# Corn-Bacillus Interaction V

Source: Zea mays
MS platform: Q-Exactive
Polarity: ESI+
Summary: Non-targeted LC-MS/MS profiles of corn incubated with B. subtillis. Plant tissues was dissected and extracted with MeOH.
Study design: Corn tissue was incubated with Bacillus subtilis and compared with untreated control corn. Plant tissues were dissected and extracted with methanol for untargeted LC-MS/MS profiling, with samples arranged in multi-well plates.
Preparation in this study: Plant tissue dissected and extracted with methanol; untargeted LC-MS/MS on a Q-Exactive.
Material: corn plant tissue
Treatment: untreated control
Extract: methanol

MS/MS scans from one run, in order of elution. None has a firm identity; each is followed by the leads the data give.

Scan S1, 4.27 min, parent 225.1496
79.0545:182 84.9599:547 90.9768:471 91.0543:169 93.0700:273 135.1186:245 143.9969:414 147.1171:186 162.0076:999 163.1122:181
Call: C13H21O3+; most likely C13H20O3 as [M+H]+. No structure assigned. Some main peaks are unassigned, so the spectrum may be mixed.

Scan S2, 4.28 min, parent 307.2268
81.0701:903[C6H9+] 83.0864:371[C6H11+] 97.1014:547[C7H13+] 107.0859:553[C8H11+] 123.0803:544[C8H11O+ (loss of C11H20O2)] 125.0962:557[C8H13O+ (loss of C11H18O2)] 163.1115:486[C11H15O+ (loss of C8H16O2)] 206.1541:999 273.1855:549[C18H25O2+ (loss of CH6O)] 291.1949:953[C18H27O3+ (loss of CH4)]
Call: Composition C19H31O3+; not identified further.

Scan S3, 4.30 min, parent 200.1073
106.0652:67[C7H8N+ (loss of C6H6O)] 107.0735:19 108.0445:78[C6H6NO+ (loss of C7H8)] 109.0524:193[C6H7NO+•] 128.9509:55 131.9744:19 135.9471:16 146.9615:37 158.9615:17 200.1071:999[C13H14NO+ (precursor)]
Call: C13H14NO+; most likely C13H13NO as [M+H]+. No structure assigned. Likely class: Benzene and substituted derivatives. A better scan would help confirm this.

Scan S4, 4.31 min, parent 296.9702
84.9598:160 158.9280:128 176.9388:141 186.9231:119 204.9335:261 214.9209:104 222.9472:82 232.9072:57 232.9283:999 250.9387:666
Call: Reads as inorganic or metal-containing ion.

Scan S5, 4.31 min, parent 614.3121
168.0842:109[C9H14NS+] 231.0435:118 270.1028:119[C18H12N3+] 296.1674:462[C16H26NO2S+] 297.1709:97 398.1871:345[C19H30N2O5S+•] 399.1921:162 467.2575:999[C24H39N2O5S+ (loss of C5H9NO4)] 468.2606:337 539.2781:108[C27H43N2O7S+ (loss of C2H5NO2)]
Call: C29H48N3O9S+; most likely C29H47N3O9S as [M+H]+. No structure assigned. This ion alone may not settle the call.

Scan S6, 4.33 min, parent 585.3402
81.0708:104[C6H9+] 102.0925:111 115.0403:90 123.1168:331[C9H15+] 159.0652:290[C7H11O4+] 202.1071:201[C9H16NO4+] 216.1233:999[C10H18NO4+] 217.1259:137 371.2174:175[C18H31N2O6+] 585.3386:269[C29H49N2O10+ (precursor)]
Call: Ion formula probably C29H49N2O10+.

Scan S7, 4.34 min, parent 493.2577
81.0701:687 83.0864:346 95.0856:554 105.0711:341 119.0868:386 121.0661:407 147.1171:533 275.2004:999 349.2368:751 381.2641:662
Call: Small ions: 147.1171 C11H15+, 95.0856 C7H11+, 83.0864 C6H11+, 81.0701 C6H9+.

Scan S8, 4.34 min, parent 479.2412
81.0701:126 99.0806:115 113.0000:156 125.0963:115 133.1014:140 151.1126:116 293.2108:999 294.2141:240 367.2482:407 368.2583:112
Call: Small ions: 151.1126 C10H15O+, 133.1014 C10H13+, 125.0963 C8H13O+, 99.0806 C6H11O+, 81.0701 C6H9+.

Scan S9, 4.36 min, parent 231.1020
174.1296:45 203.1068:999[C13H15O2+ (loss of CO)] 204.1105:234 231.1019:563[C14H15O3+ (precursor)]
Call: C14H15O3+; most likely C14H14O3 as [M+H]+. No structure assigned.

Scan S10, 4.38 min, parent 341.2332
81.0701:521[C6H9+] 97.1013:740[C7H13+] 107.0857:243[C8H11+] 111.0442:320[C6H7O2+] 123.0806:643[C8H11O+] 125.0962:779[C8H13O+] 137.0963:350[C9H13O+] 189.1123:594[C9H17O4+ (loss of C10H16O)] 273.1850:307[C18H25O2+ (loss of CH8O3)] 291.1951:999[C18H27O3+ (loss of CH6O2)]
Call: Tentatively the lipid FA 18:3;O3 methyl ester (C19H32O5, [M+H]+).

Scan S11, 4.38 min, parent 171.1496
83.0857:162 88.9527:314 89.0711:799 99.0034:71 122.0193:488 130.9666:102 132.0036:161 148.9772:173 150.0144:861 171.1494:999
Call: Ion formula probably C9H19N2O+. The call may need more than this one scan. Some main peaks are unassigned, so the spectrum may be mixed.

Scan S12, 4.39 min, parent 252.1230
80.9486:128 81.0708:162[C6H9+ (loss of C7H9NO4)] 104.1070:261[C5H14NO+ (loss of C8H4O3)] 121.1025:112 183.0876:106 196.0604:819[C9H10NO4+ (loss of C4H8)] 199.1009:105 224.0920:999[C11H14NO4+ (loss of C2H4)] 225.0985:156[C11H15NO4+•] 252.1227:952[C13H18NO4+ (precursor)]
Call: Likely CCOC(=O)c1cc(C(=O)OCC)c(C)nc1C (C13H17NO4, [M+H]+).
Candidates for C13H17NO4 [M+H]+, with the chance of each: 72% CCOC(=O)c1cc(C(=O)OCC)c(C)nc1C | 28% other

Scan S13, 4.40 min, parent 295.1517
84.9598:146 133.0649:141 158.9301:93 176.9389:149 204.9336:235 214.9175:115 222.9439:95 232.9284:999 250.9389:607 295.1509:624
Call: C14H24NaO5+; most likely C14H24O5 as [M+Na]+. No structure assigned. Some main peaks are unassigned, so the spectrum may be mixed.

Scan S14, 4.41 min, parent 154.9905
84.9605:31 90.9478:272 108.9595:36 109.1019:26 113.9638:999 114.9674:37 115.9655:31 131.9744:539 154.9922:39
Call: Reads as inorganic or metal-containing ion.

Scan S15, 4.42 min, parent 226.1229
84.9599:264 90.9768:221 91.0543:999[C7H7+ (loss of C8H9NO)] 92.0586:85 102.9716:47 143.9971:139 148.0759:82[C9H10NO+ (loss of C6H6)] 162.0076:393 181.1013:111[C14H13+ (loss of CH3NO)] 226.1263:168
Call: Ion formula probably C15H16NO+.

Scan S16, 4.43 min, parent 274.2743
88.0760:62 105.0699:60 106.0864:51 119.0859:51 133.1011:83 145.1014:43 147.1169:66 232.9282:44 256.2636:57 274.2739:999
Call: Composition C16H36NO2+; not identified further.

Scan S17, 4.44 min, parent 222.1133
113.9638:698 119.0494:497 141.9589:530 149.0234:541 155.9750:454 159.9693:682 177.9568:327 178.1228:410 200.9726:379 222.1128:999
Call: Composition C12H16NO3+; not identified further. A better scan would help confirm this. Some main peaks are unassigned, so the spectrum may be mixed.

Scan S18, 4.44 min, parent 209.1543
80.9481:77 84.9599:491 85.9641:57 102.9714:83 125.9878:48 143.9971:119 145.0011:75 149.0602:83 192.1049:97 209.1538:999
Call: Ion formula probably C13H21O2+. The call may need more than this one scan.

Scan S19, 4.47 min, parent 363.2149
81.0701:155[C6H9+] 90.9777:89 107.0868:94 109.1013:136[C8H13+] 119.0870:78 133.1027:86 149.0254:82 173.1176:210[C9H17O3+ (loss of C10H15NaO2)] 275.2001:393[C18H27O2+ (loss of CH5NaO3)] 363.2142:999[C19H32NaO5+ (precursor)]
Call: C19H32NaO5+; most likely C19H32O5 as [M+Na]+. No structure assigned. A better scan would help confirm this.

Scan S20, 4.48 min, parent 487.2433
81.0701:212[C6H9+] 93.0707:84[C7H9+] 95.0855:144[C7H11+] 123.1181:85 134.9818:999[CH5NaO4P+] 335.2574:229 357.2411:258 375.2572:124 469.2327:631[C22H39NaO7P+ (loss of H2O)] 470.2363:207
Call: Ion formula probably C22H41NaO8P+.

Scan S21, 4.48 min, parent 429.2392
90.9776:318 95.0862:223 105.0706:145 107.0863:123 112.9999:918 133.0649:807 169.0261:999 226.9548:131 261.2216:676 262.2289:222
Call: Small ions: 107.0863 C8H11+, 105.0706 C8H9+, 95.0862 C7H11+.

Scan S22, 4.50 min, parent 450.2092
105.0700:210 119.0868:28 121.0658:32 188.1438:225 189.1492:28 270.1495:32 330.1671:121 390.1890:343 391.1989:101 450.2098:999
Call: Mass differences fit C2H4O2 to 390.1890. Small ions: 105.0700 C8H9+.

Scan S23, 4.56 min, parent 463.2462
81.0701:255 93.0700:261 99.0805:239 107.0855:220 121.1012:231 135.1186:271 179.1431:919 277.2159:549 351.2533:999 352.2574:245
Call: Small ions: 121.1012 C9H13+, 107.0855 C8H11+, 93.0700 C7H9+, 81.0701 C6H9+.

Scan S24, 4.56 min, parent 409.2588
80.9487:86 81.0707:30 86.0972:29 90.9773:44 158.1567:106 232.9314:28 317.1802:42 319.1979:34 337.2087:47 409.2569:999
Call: Small ions: 86.0972 C5H12N+, 81.0707 C6H9+. Often a marker: 86.0972 (leucine or isoleucine immonium); isomers are possible.

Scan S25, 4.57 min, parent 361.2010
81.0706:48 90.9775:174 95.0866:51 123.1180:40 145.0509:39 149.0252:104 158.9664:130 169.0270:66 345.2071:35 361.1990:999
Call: Small ions: 81.0706 C6H9+.

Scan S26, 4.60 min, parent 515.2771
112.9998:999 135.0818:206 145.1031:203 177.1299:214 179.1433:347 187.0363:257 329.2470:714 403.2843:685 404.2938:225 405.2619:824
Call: Unassigned.

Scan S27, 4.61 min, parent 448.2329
81.0343:34 105.0706:40 107.0862:69[C8H11+] 113.0008:36 133.0648:999[C9H9O+] 134.0697:115 140.0693:35 279.1251:61 297.1329:329[C15H21O6+ (loss of C9H13NO)] 390.1958:112
Call: C24H34NO7+; most likely C24H30O7 as [M+NH4]+. No structure assigned. Likely class: Benzene and substituted derivatives.

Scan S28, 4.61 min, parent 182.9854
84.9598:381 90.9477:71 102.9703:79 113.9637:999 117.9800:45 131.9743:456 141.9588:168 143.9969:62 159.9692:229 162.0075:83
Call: Reads as inorganic or metal-containing ion.

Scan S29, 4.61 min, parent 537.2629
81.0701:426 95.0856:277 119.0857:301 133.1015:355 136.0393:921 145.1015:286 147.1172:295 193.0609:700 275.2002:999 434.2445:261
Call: Small ions: 147.1172 C11H15+, 145.1015 C11H13+, 133.1015 C10H13+, 119.0857 C9H11+, 95.0856 C7H11+, 81.0701 C6H9+.

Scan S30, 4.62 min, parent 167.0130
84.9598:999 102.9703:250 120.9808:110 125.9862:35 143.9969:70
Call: Reads as inorganic or metal-containing ion.

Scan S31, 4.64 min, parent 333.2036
79.0551:48[C6H7+] 81.0701:96[C6H9+] 93.0700:64[C7H9+] 95.0865:95[C7H11+] 105.0709:15[C8H9+] 107.0863:25[C8H11+] 109.1023:46 121.1023:15 123.1177:26[C9H15+] 333.2034:999[C18H30NaO4+ (precursor)]
Call: Tentatively the lipid FA 18:3;O2 (C18H30O4, [M+Na]+).

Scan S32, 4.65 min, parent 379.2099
81.0706:38 123.1176:48[C9H15+] 139.0383:176[C7H7O3+] 219.0994:999[C11H16NaO3+ (loss of C8H16O3)] 220.1058:162 251.1655:117[C15H23O3+ (loss of C4H9NaO3)] 262.2550:42 293.1405:50 331.1923:45 379.2080:733[C19H32NaO6+ (precursor)]
Call: Ion formula probably C19H32NaO6+. This ion alone may not settle the call.

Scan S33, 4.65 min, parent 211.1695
81.0701:649[C6H9+ (loss of C7H14O2)] 88.9526:271 95.0856:965[C7H11+ (loss of C6H12O2)] 105.0700:227[C8H9+ (loss of C5H14O2)] 119.0856:364 133.1012:280[C10H13+ (loss of C3H10O2)] 135.1168:228[C10H15+ (loss of C3H8O2)] 137.1328:205[C10H17+ (loss of C3H6O2)] 161.1326:999[C12H17+ (loss of CH6O2)] 179.1431:709[C12H19O+ (loss of CH4O)]
Call: Tentatively the lipid FA 12:2 methyl ester (C13H22O2, [M+H]+).

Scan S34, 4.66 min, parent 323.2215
79.0545:431[C6H7+] 81.0701:999[C6H9+] 93.0701:436[C7H9+] 97.1013:368[C7H13+] 107.0856:378[C8H11+] 123.0804:474[C8H11O+] 125.0962:537[C8H13O+ (loss of C11H18O3)] 163.1118:515[C11H15O+ (loss of C8H16O3)] 273.1845:490[C18H25O2+ (loss of CH6O2)] 291.1951:944[C18H27O3+ (loss of CH4O)]
Call: Tentatively the lipid FA 18:4;O2 methyl ester (C19H30O4, [M+H]+).
